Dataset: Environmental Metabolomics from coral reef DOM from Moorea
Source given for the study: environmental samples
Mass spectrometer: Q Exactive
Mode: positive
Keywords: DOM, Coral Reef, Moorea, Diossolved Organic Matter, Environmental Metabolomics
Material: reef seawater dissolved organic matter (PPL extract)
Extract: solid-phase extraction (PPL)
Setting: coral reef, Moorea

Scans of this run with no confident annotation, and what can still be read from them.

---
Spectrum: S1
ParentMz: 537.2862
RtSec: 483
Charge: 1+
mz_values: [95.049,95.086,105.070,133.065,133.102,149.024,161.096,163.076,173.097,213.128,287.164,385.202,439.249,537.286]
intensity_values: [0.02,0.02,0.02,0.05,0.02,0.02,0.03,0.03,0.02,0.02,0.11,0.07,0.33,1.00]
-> Ion formula probably C32H41O7+. Estimated probability 0.57.
Annotated peaks: m/z 95.049 C6H7O+; m/z 95.086 C7H11+; m/z 105.070 C8H9+; m/z 133.065 C9H9O+; m/z 133.102 C10H13+; m/z 149.024 C8H5O3+; m/z 161.096 C11H13O+; m/z 163.076 C10H11O2+; m/z 173.097 C12H13O+; m/z 213.128 C15H17O+; m/z 287.164 C18H23O3+; m/z 385.202 C23H29O5+; m/z 439.249 C27H35O5+ (loss of C5H6O2); m/z 537.286 C32H41O7+ precursor

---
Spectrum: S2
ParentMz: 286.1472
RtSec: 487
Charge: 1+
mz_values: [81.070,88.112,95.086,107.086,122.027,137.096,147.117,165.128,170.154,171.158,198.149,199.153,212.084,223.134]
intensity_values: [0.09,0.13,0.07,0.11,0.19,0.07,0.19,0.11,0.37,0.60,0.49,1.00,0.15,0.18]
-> Small ions: 170.154 C10H20NO+, 165.128 C11H17O+, 147.117 C11H15+, 137.096 C9H13O+, 107.086 C8H11+, 95.086 C7H11+, 88.112 C5H14N+, 81.070 C6H9+.

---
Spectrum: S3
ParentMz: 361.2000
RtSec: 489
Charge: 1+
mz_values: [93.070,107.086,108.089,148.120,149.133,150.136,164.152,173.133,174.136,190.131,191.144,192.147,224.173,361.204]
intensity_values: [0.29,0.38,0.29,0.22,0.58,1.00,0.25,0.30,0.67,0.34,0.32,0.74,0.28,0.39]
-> Small ions: 173.133 C13H17+, 149.133 C11H17+, 107.086 C8H11+, 93.070 C7H9+.

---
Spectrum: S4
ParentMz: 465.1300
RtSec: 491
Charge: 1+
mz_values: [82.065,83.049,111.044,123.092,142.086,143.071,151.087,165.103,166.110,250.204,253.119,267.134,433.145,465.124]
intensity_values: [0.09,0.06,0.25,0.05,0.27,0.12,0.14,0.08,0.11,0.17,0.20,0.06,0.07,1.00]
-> Tentative formulas, best first: C24H21N2O8+ (78% of fragment height); C19H26N2NaO8S+ (89% of fragment height). If right, neutral C24H20N2O8, [M+H]+. Assuming C24H21N2O8+: main product ions: 165.103 C9H13N2O+, 151.087 C8H11N2O+, 143.071 C7H11O3+, 142.086 C7H12NO2+, 123.092 C7H11N2+, 111.044 C6H7O2+, 83.049 C5H7O+, 82.065 C5H8N+.

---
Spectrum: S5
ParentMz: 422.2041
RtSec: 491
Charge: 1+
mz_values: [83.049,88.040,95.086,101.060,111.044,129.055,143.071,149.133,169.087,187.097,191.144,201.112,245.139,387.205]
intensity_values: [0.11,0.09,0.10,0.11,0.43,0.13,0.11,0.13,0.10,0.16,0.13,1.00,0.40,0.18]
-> Small ions: 169.087 C9H13O3+, 149.133 C11H17+, 143.071 C7H11O3+, 129.055 C6H9O3+, 111.044 C6H7O2+, 101.060 C5H9O2+, 95.086 C7H11+, 88.040 C3H6NO2+, 83.049 C5H7O+. Tentative formulas, best first: C18H32NO10+ (87% of fragment height).

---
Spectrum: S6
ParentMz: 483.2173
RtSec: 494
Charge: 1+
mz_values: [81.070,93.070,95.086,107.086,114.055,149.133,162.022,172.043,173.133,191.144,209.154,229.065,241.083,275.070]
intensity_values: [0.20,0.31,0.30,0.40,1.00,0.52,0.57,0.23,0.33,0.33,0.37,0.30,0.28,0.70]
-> Tentative formulas, best first: C23H35N2O7S+ (100% of fragment height). If right, neutral C23H34N2O7S, [M+H]+. Assuming C23H35N2O7S+: fragment formulas: 275.070 C10H15N2O5S+, 241.083 C10H13N2O5+, 209.154 C13H21O2+, 191.144 C13H19O+, 173.133 C13H17+, 172.043 C7H10NO2S+, 162.022 C5H8NO3S+, 149.133 C11H17+, 114.055 C5H8NO2+, 107.086 C8H11+, 95.086 C7H11+, 93.070 C7H9+, 81.070 C6H9+.

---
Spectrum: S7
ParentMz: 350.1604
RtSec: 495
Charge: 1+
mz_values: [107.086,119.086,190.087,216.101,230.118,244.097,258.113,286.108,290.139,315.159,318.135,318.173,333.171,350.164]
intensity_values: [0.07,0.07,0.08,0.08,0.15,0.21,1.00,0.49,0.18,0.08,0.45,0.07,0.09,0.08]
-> [M+H]+ of C18H23NO6; best candidate, uncertain: dimethyl 4-cyano-4-(3,4-dimethoxyphenyl)heptanedioate, COC(=O)CCC(C#N)(CCC(=O)OC)c1ccc(OC)c(OC)c1. Estimated probability 0.64.
Annotated peaks: m/z 107.086 C8H11+; m/z 119.086 C9H11+; m/z 190.087 C11H12NO2+; m/z 216.101 C13H14NO2+; m/z 230.118 C14H16NO2+; m/z 244.097 C14H14NO3+; m/z 258.113 C15H16NO3+ (loss of C3H8O3); m/z 286.108 C16H16NO4+ (loss of C2H8O2); m/z 290.139 C16H20NO4+ (loss of C2H4O2); m/z 318.135 C17H20NO5+ (loss of CH4O); m/z 350.164 C18H24NO6+ precursor
Possible structures for C18H23NO6 [M+H]+ (probability): 64% dimethyl 4-cyano-4-(3,4-dimethoxyphenyl)heptanedioate, COC(=O)CCC(C#N)(CCC(=O)OC)c1ccc(OC)c(OC)c1; 3% dimethyl 4-cyano-4-(2,4-dimethoxyphenyl)heptanedioate, COC(=O)CCC(C#N)(CCC(=O)OC)c1ccc(OC)cc1OC; 33% something else

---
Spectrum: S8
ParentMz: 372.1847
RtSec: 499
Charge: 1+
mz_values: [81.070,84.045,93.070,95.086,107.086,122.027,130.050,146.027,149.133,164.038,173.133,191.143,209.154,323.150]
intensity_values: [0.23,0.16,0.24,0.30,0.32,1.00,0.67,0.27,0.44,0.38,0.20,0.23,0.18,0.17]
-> Ion C18H30NO5S+, likely [M+H]+ of C18H29NO5S; structure open. Class: Carboxylic acids and derivatives. Estimated probability 0.76.
Annotated peaks: m/z 81.070 C6H9+; m/z 84.045 C4H6NO+; m/z 93.070 C7H9+; m/z 95.086 C7H11+; m/z 107.086 C8H11+; m/z 122.027 C3H8NO2S+; m/z 130.050 C5H8NO3+; m/z 146.027 C5H8NO2S+; m/z 149.133 C11H17+; m/z 164.038 C5H10NO3S+; m/z 173.133 C13H17+; m/z 191.143 C13H19O+; m/z 209.154 C13H21O2+

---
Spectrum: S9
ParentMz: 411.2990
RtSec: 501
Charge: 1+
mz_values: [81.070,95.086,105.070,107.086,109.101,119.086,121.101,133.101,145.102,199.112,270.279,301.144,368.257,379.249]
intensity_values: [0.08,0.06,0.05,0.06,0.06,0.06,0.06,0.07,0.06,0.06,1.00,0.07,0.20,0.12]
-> Ion C19H44N2O5P+, likely [M+H]+ of C19H43N2O5P; structure open. Estimated probability 0.80.
Annotated peaks: m/z 81.070 C6H9+; m/z 95.086 C7H11+; m/z 105.070 C8H9+; m/z 107.086 C8H11+; m/z 109.101 C8H13+; m/z 119.086 C9H11+; m/z 121.101 C9H13+; m/z 133.101 C10H13+; m/z 145.102 C11H13+; m/z 199.112 C14H15O+; m/z 270.279 C17H36NO+; m/z 368.257 C17H39NO5P+ (loss of C2H5N)
Possible structures for C19H43N2O5P [M+H]+ (probability): 16% CCCCCCCCCCCCCCOCC(N)COP(=O)(O)OCCN (in silico); 84% something else

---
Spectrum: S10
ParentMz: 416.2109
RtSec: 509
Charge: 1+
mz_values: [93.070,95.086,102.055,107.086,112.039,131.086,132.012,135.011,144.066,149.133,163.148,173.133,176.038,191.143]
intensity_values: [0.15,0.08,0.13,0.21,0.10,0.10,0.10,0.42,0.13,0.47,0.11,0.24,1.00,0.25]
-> Ion formula probably C20H34NO6S+. Estimated probability 0.76.
Annotated peaks: m/z 93.070 C7H9+; m/z 95.086 C7H11+; m/z 102.055 C4H8NO2+; m/z 107.086 C8H11+; m/z 112.039 C5H6NO2+; m/z 131.086 C10H11+; m/z 132.012 C4H6NO2S+; m/z 135.011 C4H7O3S+; m/z 144.066 C6H10NO3+; m/z 149.133 C11H17+; m/z 163.148 C12H19+; m/z 173.133 C13H17+; m/z 176.038 C6H10NO3S+; m/z 191.143 C13H19O+

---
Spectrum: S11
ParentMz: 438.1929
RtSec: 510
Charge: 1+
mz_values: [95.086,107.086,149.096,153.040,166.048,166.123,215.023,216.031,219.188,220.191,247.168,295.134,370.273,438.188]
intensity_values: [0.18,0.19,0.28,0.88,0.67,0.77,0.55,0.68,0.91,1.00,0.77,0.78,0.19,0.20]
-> Ion formula probably C20H33NNaO6S+. This ion alone may not settle the call. Estimated probability 0.75.
Annotated peaks: m/z 95.086 C7H11+; m/z 107.086 C8H11+; m/z 149.096 C10H13O+; m/z 153.040 C4H9O6+; m/z 166.048 C6H9NNaO3+; m/z 166.123 C10H16NO+; m/z 216.031 C6H11NNaO4S+; m/z 220.191 C11H26NO3+; m/z 247.168 C14H24NaO2+; m/z 295.134 C14H24NaO3S+; m/z 438.188 C20H33NNaO6S+ precursor

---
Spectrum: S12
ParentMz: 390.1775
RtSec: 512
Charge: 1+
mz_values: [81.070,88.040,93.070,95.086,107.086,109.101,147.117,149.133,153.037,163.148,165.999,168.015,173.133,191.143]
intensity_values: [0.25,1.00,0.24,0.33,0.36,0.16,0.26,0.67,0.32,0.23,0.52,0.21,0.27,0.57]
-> Ion C18H32NO4S2+, likely [M+H]+ of C18H31NO4S2; structure open. Estimated probability 0.84.
Annotated peaks: m/z 81.070 C6H9+; m/z 88.040 C3H6NO2+; m/z 93.070 C7H9+; m/z 95.086 C7H11+; m/z 107.086 C8H11+; m/z 109.101 C8H13+; m/z 147.117 C11H15+; m/z 149.133 C11H17+; m/z 153.037 C8H9OS+; m/z 163.148 C12H19+; m/z 165.999 C4H8NO2S2+; m/z 168.015 C4H10NO2S2+; m/z 173.133 C13H17+; m/z 191.143 C13H19O+

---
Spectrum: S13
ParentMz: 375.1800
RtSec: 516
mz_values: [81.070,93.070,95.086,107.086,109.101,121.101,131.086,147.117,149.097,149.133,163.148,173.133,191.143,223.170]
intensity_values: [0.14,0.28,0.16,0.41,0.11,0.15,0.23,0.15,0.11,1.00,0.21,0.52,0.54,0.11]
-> Ion formula probably C19H28NaO6+. This ion alone may not settle the call. Estimated probability 0.69.
Annotated peaks: m/z 81.070 C6H9+; m/z 93.070 C7H9+; m/z 95.086 C7H11+; m/z 107.086 C8H11+; m/z 109.101 C8H13+; m/z 121.101 C9H13+; m/z 131.086 C10H11+; m/z 147.117 C11H15+; m/z 149.097 C10H13O+; m/z 149.133 C11H17+; m/z 163.148 C12H19+; m/z 173.133 C13H17+; m/z 191.143 C13H19O+; m/z 223.170 C14H23O2+

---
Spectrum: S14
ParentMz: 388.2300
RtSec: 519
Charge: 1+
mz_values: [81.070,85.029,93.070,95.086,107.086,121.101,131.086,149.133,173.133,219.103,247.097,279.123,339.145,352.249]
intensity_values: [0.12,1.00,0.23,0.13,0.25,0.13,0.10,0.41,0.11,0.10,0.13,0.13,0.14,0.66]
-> Small ions: 173.133 C13H17+, 149.133 C11H17+, 131.086 C10H11+, 121.101 C9H13+, 107.086 C8H11+, 95.086 C7H11+, 93.070 C7H9+, 85.029 C4H5O2+, 81.070 C6H9+.

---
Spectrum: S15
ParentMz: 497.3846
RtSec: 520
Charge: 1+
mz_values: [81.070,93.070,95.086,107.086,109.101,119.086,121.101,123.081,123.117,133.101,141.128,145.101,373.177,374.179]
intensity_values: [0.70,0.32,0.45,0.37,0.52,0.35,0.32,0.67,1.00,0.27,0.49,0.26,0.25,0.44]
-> Ion formula probably C29H53O6+. Estimated probability 0.82.
Annotated peaks: m/z 81.070 C6H9+; m/z 93.070 C7H9+; m/z 95.086 C7H11+; m/z 107.086 C8H11+; m/z 109.101 C8H13+; m/z 119.086 C9H11+; m/z 121.101 C9H13+; m/z 123.081 C8H11O+; m/z 123.117 C9H15+; m/z 133.101 C10H13+; m/z 141.128 C9H17O+; m/z 145.101 C11H13+

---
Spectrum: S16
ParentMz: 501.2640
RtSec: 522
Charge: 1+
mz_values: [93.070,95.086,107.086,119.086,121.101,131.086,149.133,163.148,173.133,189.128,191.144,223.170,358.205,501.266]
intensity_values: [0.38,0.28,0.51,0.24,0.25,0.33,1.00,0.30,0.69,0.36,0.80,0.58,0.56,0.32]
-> Tentative formulas, best first: C24H41N2O7S+ (100% of fragment height). Assuming C24H41N2O7S+: fragment formulas: 358.205 C18H32NO4S+, 223.170 C14H23O2+, 191.144 C13H19O+, 189.128 C13H17O+, 173.133 C13H17+, 163.148 C12H19+, 149.133 C11H17+, 131.086 C10H11+, 121.101 C9H13+, 119.086 C9H11+, 107.086 C8H11+, 95.086 C7H11+, 93.070 C7H9+.

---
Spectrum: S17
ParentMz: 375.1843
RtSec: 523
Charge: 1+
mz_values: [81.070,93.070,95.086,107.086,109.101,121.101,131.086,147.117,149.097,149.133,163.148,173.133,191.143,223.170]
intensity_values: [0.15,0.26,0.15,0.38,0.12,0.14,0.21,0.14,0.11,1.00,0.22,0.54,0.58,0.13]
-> Small ions: 173.133 C13H17+, 163.148 C12H19+, 149.133 C11H17+, 149.097 C10H13O+, 147.117 C11H15+, 131.086 C10H11+, 121.101 C9H13+, 109.101 C8H13+, 107.086 C8H11+, 95.086 C7H11+, 93.070 C7H9+, 81.070 C6H9+. Tentative formulas, best first: C20H28N2O3P+ (100% of fragment height).

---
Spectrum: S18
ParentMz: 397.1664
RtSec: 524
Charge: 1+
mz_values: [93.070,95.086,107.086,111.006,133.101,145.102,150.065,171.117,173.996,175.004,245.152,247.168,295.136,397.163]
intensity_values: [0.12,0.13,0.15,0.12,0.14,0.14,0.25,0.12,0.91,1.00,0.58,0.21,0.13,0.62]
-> Small ions: 171.117 C13H15+, 145.102 C11H13+, 133.101 C10H13+, 107.086 C8H11+, 95.086 C7H11+, 93.070 C7H9+.

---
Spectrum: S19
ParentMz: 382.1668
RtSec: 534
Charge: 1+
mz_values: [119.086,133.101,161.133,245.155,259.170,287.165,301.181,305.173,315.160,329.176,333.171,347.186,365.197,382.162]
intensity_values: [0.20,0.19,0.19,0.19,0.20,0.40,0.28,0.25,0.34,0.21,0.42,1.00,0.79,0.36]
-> Ion formula probably C17H29NNaO5S+. This ion alone may not settle the call. Estimated probability 0.84.
Annotated peaks: m/z 119.086 C9H11+; m/z 133.101 C10H13+; m/z 161.133 C12H17+; m/z 305.173 C16H26NaO4+ (loss of CH3NOS); m/z 315.160 C14H28NaO4S+ (loss of C3HNO)

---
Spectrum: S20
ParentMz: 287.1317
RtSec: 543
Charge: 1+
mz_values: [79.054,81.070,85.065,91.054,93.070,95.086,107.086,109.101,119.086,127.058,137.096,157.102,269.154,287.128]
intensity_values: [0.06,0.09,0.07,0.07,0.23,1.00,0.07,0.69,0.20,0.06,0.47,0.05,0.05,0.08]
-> Ion formula probably C14H23O4S+. Estimated probability 0.86.
Annotated peaks: m/z 79.054 C6H7+; m/z 81.070 C6H9+; m/z 85.065 C5H9O+; m/z 91.054 C7H7+; m/z 93.070 C7H9+; m/z 95.086 C7H11+; m/z 107.086 C8H11+; m/z 109.101 C8H13+; m/z 119.086 C9H11+; m/z 127.058 C7H11S+; m/z 137.096 C9H13O+; m/z 157.102 C12H13+

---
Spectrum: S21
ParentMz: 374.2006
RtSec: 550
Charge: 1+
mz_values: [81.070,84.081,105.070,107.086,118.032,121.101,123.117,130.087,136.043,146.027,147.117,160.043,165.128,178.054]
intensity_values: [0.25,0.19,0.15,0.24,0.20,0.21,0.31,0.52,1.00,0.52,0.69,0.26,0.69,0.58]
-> Ion C18H32NO5S+, likely [M+H]+ of C18H31NO5S; structure open. Estimated probability 0.85.
Annotated peaks: m/z 81.070 C6H9+; m/z 84.081 C5H10N+; m/z 105.070 C8H9+; m/z 107.086 C8H11+; m/z 118.032 C4H8NOS+; m/z 121.101 C9H13+; m/z 123.117 C9H15+; m/z 130.087 C6H12NO2+; m/z 136.043 C4H10NO2S+; m/z 146.027 C5H8NO2S+; m/z 147.117 C11H15+; m/z 160.043 C6H10NO2S+; m/z 165.128 C11H17O+; m/z 178.054 C6H12NO3S+

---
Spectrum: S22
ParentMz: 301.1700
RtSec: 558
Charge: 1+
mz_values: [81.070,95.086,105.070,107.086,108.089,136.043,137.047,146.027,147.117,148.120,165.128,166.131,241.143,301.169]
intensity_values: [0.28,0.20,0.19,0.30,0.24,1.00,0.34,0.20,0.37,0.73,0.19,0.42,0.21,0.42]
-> Small ions: 165.128 C11H17O+, 147.117 C11H15+, 107.086 C8H11+, 105.070 C8H9+, 95.086 C7H11+, 81.070 C6H9+.

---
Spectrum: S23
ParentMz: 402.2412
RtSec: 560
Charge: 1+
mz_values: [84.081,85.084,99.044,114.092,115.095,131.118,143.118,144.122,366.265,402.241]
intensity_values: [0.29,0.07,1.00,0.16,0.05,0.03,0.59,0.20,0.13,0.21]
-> Precursor loses HCl to 366.265. Small ions: 143.118 C7H15N2O+, 114.092 C6H12NO+, 99.044 C5H7O2+, 84.081 C5H10N+. Commonly read as 84.081 (lysine or pipecolate immonium), though other structures fit.

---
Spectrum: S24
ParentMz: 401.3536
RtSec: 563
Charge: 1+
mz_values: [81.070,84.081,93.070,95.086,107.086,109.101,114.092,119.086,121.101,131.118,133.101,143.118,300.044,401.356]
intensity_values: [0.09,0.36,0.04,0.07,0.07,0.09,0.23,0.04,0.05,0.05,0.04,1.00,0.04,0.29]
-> Tentative formulas, best first: C26H45N2O+ (96% of fragment height). If right, neutral C26H44N2O, [M+H]+. Assuming C26H45N2O+: peaks explained: 143.118 C7H15N2O+, 133.101 C10H13+, 131.118 C6H15N2O+, 121.101 C9H13+, 119.086 C9H11+, 114.092 C6H12NO+, 109.101 C8H13+, 107.086 C8H11+, 95.086 C7H11+, 93.070 C7H9+, 84.081 C5H10N+, 81.070 C6H9+. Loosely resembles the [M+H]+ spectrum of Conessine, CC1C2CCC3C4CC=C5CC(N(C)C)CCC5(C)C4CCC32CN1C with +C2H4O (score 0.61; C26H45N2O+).

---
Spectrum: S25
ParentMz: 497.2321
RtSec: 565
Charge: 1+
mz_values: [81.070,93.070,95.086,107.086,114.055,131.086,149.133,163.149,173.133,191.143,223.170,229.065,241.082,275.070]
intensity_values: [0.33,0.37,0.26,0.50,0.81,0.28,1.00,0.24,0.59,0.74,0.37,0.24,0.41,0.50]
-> Tentative formulas, best first: C24H37N2O7S+ (100% of fragment height). Assuming C24H37N2O7S+: assigned ions: 275.070 C10H15N2O5S+, 241.082 C10H13N2O5+, 223.170 C14H23O2+, 191.143 C13H19O+, 173.133 C13H17+, 163.149 C12H19+, 149.133 C11H17+, 131.086 C10H11+, 114.055 C5H8NO2+, 107.086 C8H11+, 95.086 C7H11+, 93.070 C7H9+, 81.070 C6H9+.

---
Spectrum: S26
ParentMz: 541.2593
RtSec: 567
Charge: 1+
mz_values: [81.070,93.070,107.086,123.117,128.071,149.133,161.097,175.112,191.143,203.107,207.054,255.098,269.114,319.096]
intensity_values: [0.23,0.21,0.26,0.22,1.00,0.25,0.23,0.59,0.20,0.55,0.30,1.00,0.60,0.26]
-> Small ions: 149.133 C11H17+, 128.071 C6H10NO2+, 123.117 C9H15+, 107.086 C8H11+, 93.070 C7H9+, 81.070 C6H9+. Tentative formulas, best first: C26H41N2O8S+ (95% of fragment height).

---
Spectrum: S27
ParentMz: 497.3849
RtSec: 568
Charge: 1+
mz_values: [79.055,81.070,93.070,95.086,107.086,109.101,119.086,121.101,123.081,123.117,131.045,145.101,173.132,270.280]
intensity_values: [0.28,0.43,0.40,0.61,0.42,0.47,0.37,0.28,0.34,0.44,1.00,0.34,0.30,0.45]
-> Ion formula probably C29H53O6+. This scan alone may not settle the call. Estimated probability 0.80.
Annotated peaks: m/z 79.055 C6H7+; m/z 81.070 C6H9+; m/z 93.070 C7H9+; m/z 95.086 C7H11+; m/z 107.086 C8H11+; m/z 109.101 C8H13+; m/z 119.086 C9H11+; m/z 121.101 C9H13+; m/z 123.081 C8H11O+; m/z 123.117 C9H15+; m/z 145.101 C11H13+; m/z 173.132 C13H17+

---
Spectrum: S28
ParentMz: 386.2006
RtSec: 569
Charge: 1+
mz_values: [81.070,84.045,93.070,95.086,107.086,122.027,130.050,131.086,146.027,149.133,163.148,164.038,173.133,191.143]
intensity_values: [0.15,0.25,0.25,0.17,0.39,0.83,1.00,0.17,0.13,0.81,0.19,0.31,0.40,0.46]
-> Ion C19H32NO5S+, likely [M+H]+ of C19H31NO5S; structure open. Estimated probability 0.76.
Annotated peaks: m/z 81.070 C6H9+; m/z 84.045 C4H6NO+; m/z 93.070 C7H9+; m/z 95.086 C7H11+; m/z 107.086 C8H11+; m/z 122.027 C3H8NO2S+; m/z 130.050 C5H8NO3+; m/z 131.086 C10H11+; m/z 146.027 C5H8NO2S+; m/z 149.133 C11H17+; m/z 163.148 C12H19+; m/z 164.038 C5H10NO3S+; m/z 173.133 C13H17+; m/z 191.143 C13H19O+

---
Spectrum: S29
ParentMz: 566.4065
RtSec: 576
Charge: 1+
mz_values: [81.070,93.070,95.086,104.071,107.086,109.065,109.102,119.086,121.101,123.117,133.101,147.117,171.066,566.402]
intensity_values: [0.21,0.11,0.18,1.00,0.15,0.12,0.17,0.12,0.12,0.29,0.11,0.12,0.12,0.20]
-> Ion formula probably C32H56NO7+. Estimated probability 0.57.
Annotated peaks: m/z 81.070 C6H9+; m/z 93.070 C7H9+; m/z 95.086 C7H11+; m/z 104.071 C4H10NO2+; m/z 107.086 C8H11+; m/z 109.065 C7H9O+; m/z 109.102 C8H13+; m/z 119.086 C9H11+; m/z 121.101 C9H13+; m/z 123.117 C9H15+; m/z 133.101 C10H13+; m/z 147.117 C11H15+; m/z 171.066 C8H11O4+; m/z 566.402 C32H56NO7+ precursor
